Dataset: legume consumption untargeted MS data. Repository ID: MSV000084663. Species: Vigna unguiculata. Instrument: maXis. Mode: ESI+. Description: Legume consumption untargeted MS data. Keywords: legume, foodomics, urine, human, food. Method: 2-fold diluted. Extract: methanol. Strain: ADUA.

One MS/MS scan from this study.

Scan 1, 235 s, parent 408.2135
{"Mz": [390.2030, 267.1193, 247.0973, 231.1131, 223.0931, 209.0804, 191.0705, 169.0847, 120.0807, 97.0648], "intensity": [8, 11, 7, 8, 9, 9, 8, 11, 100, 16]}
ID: Likely formula C20H29N3O6 ([M+H]+, ion C20H30N3O6+).
Candidates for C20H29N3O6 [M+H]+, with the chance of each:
Glu-Phe-Leu, CC(C)CC(NC(=O)C(Cc1ccccc1)NC(=O)C(N)CCC(=O)O)C(=O)O, p=8%
Phe-Glu-Leu, CC(C)CC(NC(=O)C(CCC(=O)O)NC(=O)C(N)Cc1ccccc1)C(=O)O, p=6%
Phe-Leu-Glu, CC(C)CC(NC(=O)C(N)Cc1ccccc1)C(=O)NC(CCC(=O)O)C(=O)O, p=5%
Phe-Glu-Ile, CCC(C)C(NC(=O)C(CCC(=O)O)NC(=O)C(N)Cc1ccccc1)C(=O)O, p=5%
other, p=76%
Fragment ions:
390.2030 C20H28N3O5+ (H2O lost)
247.0973 C14H15O4+ (C6H15N3O2 lost)
231.1131 C13H15N2O2+ (C7H15NO4 lost)
191.0705 C11H11O3+
120.0807 C8H10N+
97.0648 C6H9O+
